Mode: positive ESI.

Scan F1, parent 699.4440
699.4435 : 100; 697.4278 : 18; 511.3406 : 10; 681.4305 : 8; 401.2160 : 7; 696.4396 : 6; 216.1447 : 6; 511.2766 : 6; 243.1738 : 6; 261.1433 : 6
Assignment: Losses from the precursor: H2O to 681.4305. Formula candidates: C36H63N2O11+ (68% of fragment height). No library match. Observed at 6.0 min.

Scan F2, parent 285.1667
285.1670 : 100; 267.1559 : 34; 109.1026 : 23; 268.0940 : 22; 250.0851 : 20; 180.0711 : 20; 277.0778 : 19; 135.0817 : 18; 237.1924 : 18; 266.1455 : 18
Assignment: Losses from the precursor: H2O to 267.1559. Fragments with one fitting formula: 109.1026 C8H13+. No formula scored well. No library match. Observed at 2.1 min.

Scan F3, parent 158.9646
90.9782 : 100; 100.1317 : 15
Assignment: Reads as salt cluster ion (C2H2O4Na3+). This scan alone may not settle the call. Confidence 0.95. Observed at 10.0 min.

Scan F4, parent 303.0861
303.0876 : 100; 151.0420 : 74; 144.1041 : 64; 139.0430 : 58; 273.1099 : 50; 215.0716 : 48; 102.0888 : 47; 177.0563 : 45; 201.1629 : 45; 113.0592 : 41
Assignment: Best ion formula, uncertain: C16H15O6+. Some main peaks are unassigned, so the spectrum may be mixed. Observed at 1.2 min.

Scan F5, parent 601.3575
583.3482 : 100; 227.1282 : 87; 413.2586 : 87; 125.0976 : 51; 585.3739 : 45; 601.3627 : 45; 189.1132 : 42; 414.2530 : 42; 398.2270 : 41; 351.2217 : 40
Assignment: Losses from the precursor: H2O to 583.3482. Formula candidates: C30H50N4NaO7+ (91% of fragment height). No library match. Observed at 5.6 min.

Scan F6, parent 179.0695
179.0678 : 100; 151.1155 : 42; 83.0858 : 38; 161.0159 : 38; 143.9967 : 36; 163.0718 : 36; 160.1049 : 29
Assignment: Best ion formula, uncertain: C8H12NaO3+. This ion alone may not settle the call. Observed at 1.6 min.

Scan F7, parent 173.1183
109.1023 : 100 "C8H13+"; 173.1182 : 61 "C9H17O3+ precursor"; 157.0830 : 27; 155.1033 : 18; 119.0847 : 16 "C9H11+"; 170.1611 : 13; 97.9779 : 10; 157.1753 : 9
Assignment: C9H17O3+; most likely C9H16O3 as [M+H]+. No structure assigned. This scan alone may not settle the call. Confidence 0.88. Observed at 4.7 min.

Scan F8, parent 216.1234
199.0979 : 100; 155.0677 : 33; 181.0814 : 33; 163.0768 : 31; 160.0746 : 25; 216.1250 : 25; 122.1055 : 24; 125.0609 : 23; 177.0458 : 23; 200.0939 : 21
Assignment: Best ion formula, uncertain: C10H18NO4+. Observed at 2.2 min.

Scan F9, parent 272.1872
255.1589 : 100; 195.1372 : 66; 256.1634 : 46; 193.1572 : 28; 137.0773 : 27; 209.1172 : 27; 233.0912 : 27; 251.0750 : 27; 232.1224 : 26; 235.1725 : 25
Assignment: Best ion formula, uncertain: C14H26NO4+. This scan alone may not settle the call. Observed at 4.5 min.

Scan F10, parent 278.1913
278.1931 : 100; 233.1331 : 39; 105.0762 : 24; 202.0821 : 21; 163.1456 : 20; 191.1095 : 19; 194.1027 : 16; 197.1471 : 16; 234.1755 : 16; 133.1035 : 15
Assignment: Best ion formula, uncertain: C20H24N+. This scan alone may not settle the call. Some main peaks are unassigned, so the spectrum may be mixed. Observed at 4.1 min.

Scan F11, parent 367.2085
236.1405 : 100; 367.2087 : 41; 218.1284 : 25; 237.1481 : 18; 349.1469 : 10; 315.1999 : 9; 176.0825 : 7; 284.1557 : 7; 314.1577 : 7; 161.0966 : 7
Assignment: No formula scored well. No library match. Observed at 2.9 min.

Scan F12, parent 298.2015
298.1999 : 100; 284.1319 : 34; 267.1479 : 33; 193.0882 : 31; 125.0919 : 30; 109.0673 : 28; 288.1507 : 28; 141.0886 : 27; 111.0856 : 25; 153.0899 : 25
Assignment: Best ion formula, uncertain: C16H28NO4+. This scan alone may not settle the call. Some main peaks are unassigned, so the spectrum may be mixed. Observed at 3.8 min.

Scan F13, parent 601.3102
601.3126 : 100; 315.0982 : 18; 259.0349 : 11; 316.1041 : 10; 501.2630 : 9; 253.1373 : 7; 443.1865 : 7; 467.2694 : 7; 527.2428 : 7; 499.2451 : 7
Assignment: No formula scored well. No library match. Observed at 7.4 min.

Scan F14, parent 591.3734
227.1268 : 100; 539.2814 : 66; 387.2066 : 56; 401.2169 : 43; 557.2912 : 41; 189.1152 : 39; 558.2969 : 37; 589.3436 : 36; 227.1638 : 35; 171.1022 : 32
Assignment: No formula scored well. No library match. Observed at 4.9 min.

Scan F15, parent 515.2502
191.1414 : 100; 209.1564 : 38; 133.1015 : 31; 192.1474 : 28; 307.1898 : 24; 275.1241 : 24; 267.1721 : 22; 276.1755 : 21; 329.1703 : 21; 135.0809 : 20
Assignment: Losses from the precursor: C12H20O10 to 191.1414. No formula scored well. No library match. Observed at 3.3 min.

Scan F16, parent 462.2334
265.1430 : 100 "C15H21O4+"; 247.1320 : 34 "C15H19O3+"; 266.1501 : 30; 321.0961 : 17; 283.1428 : 12; 445.2050 : 12 "C21H33O10+"; 97.0311 : 12; 159.1184 : 12 "C12H15+"; 327.1154 : 12; 145.0954 : 11
Assignment: Best ion formula, uncertain: C21H36NO10+. This scan alone may not settle the call. Confidence 0.80. Observed at 2.5 min.

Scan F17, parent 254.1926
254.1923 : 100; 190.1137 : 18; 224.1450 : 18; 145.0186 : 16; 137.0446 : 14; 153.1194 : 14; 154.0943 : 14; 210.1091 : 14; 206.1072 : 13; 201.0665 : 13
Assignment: Best ion formula, uncertain: C18H24N+. This scan alone may not settle the call. Some main peaks are unassigned, so the spectrum may be mixed. Observed at 3.8 min.

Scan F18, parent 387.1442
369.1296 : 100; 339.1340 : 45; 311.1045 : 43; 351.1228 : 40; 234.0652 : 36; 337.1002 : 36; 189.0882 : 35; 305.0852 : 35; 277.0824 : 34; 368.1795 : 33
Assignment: Best ion formula, uncertain: C21H23O7+. This scan alone may not settle the call. Some main peaks are unassigned, so the spectrum may be mixed. Observed at 3.7 min.

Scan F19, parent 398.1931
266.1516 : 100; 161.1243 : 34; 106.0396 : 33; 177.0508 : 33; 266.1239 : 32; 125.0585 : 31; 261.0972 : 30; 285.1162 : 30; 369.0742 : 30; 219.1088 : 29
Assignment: Losses from the precursor: C5H8O4 to 266.1516. No formula scored well. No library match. Observed at 2.8 min.

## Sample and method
Instrument: maXis
Sample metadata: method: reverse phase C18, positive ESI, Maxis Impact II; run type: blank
Title: Lululemon clothes study
Accession: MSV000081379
